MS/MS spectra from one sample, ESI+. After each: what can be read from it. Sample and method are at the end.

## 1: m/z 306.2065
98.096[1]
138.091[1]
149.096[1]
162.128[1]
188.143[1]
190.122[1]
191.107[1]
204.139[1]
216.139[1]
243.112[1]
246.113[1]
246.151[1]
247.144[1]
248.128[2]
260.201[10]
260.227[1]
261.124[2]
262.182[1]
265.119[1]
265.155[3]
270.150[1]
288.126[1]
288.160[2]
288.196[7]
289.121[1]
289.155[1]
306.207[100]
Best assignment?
C18H28NO3+; most likely C18H27NO3 as [M+H]+. No structure assigned. Estimated probability 0.87. tR 3.9 min.
Fragment ions: 98.096: C6H12N+; 138.091: C8H12NO+; 149.096: C10H13O+; 162.128: C11H16N+; 188.143: C13H18N+; 190.122: C12H16NO+; 191.107: C12H15O2+; 204.139: C13H18NO+; 216.139: C14H18NO+; 248.128: C14H18NO3+; 260.201: C17H26NO+; 288.196: C18H26NO2+; 306.207: C18H28NO3+ (precursor)

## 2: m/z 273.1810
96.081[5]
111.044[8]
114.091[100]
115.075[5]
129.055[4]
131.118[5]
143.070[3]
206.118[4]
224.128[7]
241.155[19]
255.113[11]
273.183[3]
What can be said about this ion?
C13H25N2O4+; most likely C13H24N2O4 as [M+H]+. No structure assigned. Likely class: Fatty Acyls. Estimated probability 0.99. tR 3.9 min.
Chance of each structure for C13H24N2O4 [M+H]+: NC(=O)CCCCCNC(=O)CCCCCC(=O)O (in silico), p=0.07; COC(=O)CCCCC(=O)NCCCCCC(N)=O (in silico), p=0.05; none of these, p=0.88
Fragment ions: 96.081: C6H10N+; 111.044: C6H7O2+; 114.091: C6H12NO+; 115.075: C6H11O2+; 129.055: C6H9O3+; 131.118: C6H15N2O+; 224.128: C12H18NO3+; 241.155: C12H21N2O3+; 273.183: C13H25N2O4+ (precursor)

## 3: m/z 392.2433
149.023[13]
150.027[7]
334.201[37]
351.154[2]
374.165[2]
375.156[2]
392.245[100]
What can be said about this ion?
Ion formula probably C22H34NO5+. A better scan would help confirm this. Estimated probability 0.78. tR 3.9 min.
Fragment ions: 149.023: C8H5O3+; 334.201: C19H28NO4+; 392.245: C22H34NO5+ (precursor)

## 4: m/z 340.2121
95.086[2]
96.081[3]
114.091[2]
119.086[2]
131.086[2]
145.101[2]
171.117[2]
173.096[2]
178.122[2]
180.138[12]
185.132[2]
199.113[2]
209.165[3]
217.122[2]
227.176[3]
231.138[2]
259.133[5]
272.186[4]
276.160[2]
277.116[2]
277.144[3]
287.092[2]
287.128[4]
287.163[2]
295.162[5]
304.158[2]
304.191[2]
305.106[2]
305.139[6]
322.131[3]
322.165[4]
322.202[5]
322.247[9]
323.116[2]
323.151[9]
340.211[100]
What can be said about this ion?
Ion formula probably C18H30NO5+. tR 4.0 min.

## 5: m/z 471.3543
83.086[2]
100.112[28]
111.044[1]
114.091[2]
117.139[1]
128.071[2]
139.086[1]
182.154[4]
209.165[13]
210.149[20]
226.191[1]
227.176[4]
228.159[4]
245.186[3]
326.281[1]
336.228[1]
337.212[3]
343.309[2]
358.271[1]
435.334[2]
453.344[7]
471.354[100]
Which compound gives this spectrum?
Tentatively NCCCCCCNC(=O)CCCCC(=O)NCCCCCCNC(=O)CCCCC(=O)O or a related isomer (C24H46N4O5, [M+H]+). Estimated probability 0.52. tR 4.0 min.
Chance of each structure for C24H46N4O5 [M+H]+: NCCCCCCNC(=O)CCCCC(=O)NCCCCCCNC(=O)CCCCC(=O)O, p=0.40; none of these, p=0.60
Fragment ions: 83.086: C6H11+; 100.112: C6H14N+; 111.044: C6H7O2+; 114.091: C6H12NO+; 128.071: C6H10NO2+; 182.154: C11H20NO+; 209.165: C12H21N2O+; 210.149: C12H20NO2+; 226.191: C12H24N3O+; 227.176: C12H23N2O2+; 228.159: C12H22NO3+; 245.186: C12H25N2O3+; 326.281: C18H36N3O2+; 358.271: C18H36N3O4+; 435.334: C24H43N4O3+; 453.344: C24H45N4O4+; 471.354: C24H47N4O5+ (precursor)

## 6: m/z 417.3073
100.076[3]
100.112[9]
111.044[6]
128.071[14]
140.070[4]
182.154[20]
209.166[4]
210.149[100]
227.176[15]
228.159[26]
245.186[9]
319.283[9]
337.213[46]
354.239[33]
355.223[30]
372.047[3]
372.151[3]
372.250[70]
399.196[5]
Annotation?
Losses from the precursor: C2H7N to 372.250. Low-mass fragments fit 128.071 C6H10NO2+, 111.044 C6H7O2+, 100.112 C6H14N+. Ranked ion formulas (unconfirmed): C20H41N4O5+, score 0.16. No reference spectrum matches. tR 4.0 min.

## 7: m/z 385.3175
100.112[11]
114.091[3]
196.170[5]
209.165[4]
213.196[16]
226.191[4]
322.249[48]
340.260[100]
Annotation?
Losses from the precursor: C2H7N to 340.260. Ranked ion formulas (unconfirmed): C20H41N4O3+, score 0.82. The first would be C20H40N4O3 as [M+H]+. Under C20H41N4O3+: fragments: 340.260 C18H34N3O3+, 322.249 C18H32N3O2+, 213.196 C12H25N2O+, 209.165 C12H21N2O+, 196.170 C12H22NO+, 100.112 C6H14N+. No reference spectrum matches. tR 4.0 min.

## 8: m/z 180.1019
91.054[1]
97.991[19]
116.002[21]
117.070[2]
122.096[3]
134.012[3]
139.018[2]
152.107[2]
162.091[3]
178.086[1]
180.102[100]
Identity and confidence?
Ion formula probably C10H14NO2+. tR 4.0 min.

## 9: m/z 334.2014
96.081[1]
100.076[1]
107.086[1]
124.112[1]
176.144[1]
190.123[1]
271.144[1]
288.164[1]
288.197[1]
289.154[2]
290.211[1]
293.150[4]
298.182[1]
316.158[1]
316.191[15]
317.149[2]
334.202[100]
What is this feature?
C19H28NO4+; most likely C19H27NO4 as [M+H]+. No structure assigned. Estimated probability 0.85. tR 4.1 min.
Chance of each structure for C19H27NO4 [M+H]+: Drotebanol, COc1ccc2c(c1OC)C13CCN(C)C(C2)C1(O)CCC(O)C3, p=0.15; C=C1CC(O)C2C(OC(=O)C2N2CCCCC2)C2C(C)C(=O)CC12, p=0.06; CC1CN2C(=O)C3CCCC4(O)C(O)CCC45C(=O)C1CC2C35C, p=0.04; none of these, p=0.75
Fragment ions: 107.086: C8H11+; 124.112: C8H14N+; 176.144: C12H18N+; 190.123: C12H16NO+; 290.211: C18H28NO2+; 316.191: C19H26NO3+; 334.202: C19H28NO4+ (precursor)

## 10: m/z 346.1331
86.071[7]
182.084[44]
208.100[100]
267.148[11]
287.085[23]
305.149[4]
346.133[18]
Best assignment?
Ranked ion formulas (unconfirmed): C16H20N5O2S+, score 0.84; C24H16N3+, score 0.16. The first would be C16H19N5O2S as [M+H]+. Under C16H20N5O2S+: main product ions: 287.085 C15H15N2O2S+, 86.071 C3H8N3+. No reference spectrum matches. tR 4.1 min.

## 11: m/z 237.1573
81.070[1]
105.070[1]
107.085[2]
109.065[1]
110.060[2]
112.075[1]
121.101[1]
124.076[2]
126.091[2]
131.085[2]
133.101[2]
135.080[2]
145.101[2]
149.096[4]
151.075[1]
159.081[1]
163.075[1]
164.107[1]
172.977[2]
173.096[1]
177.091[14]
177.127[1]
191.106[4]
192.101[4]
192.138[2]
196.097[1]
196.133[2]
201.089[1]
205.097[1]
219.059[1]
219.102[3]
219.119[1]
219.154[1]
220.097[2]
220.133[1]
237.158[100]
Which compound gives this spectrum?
Low-mass fragments fit 126.091 C7H12NO+, 112.075 C6H10NO+, 81.070 C6H9+. No formula scored well. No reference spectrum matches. tR 4.1 min.

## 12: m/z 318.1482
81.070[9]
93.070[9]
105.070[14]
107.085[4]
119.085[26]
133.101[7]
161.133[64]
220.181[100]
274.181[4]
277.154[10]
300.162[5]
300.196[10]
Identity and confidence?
Low-mass fragments fit 161.133 C12H17+, 133.101 C10H13+, 119.085 C9H11+, 105.070 C8H9+, 93.070 C7H9+, 81.070 C6H9+. Ranked ion formulas (unconfirmed): C13H24N3O4S+, score 0.48. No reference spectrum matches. tR 4.1 min.

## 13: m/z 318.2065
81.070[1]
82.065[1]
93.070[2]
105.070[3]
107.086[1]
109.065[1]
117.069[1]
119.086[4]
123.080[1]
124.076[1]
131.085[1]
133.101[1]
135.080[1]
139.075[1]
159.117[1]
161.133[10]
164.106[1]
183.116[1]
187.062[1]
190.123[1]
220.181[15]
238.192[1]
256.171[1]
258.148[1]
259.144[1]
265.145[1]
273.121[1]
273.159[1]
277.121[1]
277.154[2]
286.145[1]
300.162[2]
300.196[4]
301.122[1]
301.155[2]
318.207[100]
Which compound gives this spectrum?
Ion formula probably C19H28NO3+. Estimated probability 0.77. tR 4.2 min.
Fragment ions: 81.070: C6H9+; 82.065: C5H8N+; 93.070: C7H9+; 105.070: C8H9+; 107.086: C8H11+; 109.065: C7H9O+; 119.086: C9H11+; 124.076: C7H10NO+; 131.085: C10H11+; 133.101: C10H13+; 161.133: C12H17+; 164.106: C10H14NO+; 190.123: C12H16NO+; 258.148: C16H20NO2+; 300.196: C19H26NO2+; 318.207: C19H28NO3+ (precursor)

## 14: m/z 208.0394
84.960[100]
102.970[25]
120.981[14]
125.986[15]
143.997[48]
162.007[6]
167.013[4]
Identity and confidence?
Likely calcium adduct ion: CaC7H10N3O2+. Estimated probability 0.80. tR 4.2 min.

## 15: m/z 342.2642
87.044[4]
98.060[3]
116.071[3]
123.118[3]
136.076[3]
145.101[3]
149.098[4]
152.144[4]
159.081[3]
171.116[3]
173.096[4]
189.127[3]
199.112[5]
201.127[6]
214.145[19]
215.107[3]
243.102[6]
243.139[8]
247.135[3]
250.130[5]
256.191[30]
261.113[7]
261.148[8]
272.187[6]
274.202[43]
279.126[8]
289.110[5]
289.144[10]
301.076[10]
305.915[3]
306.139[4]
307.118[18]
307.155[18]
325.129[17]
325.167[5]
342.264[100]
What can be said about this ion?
Ion formula probably C19H36NO4+. A better scan would help confirm this. tR 4.2 min.

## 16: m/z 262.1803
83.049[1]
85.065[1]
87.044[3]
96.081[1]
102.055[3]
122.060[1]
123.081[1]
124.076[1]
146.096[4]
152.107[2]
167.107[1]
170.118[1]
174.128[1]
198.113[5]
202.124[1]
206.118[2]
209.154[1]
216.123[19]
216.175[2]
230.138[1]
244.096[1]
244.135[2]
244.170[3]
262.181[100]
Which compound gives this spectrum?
Ion formula probably C16H24NO2+. tR 4.2 min.

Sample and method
Source given for the study: environmental samples
Instrument: Q Exactive
Material: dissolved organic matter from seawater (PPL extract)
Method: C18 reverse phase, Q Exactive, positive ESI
Extract: solid phase extraction (PPL), methanol
Title: Lab ETNP 2017 and 2018
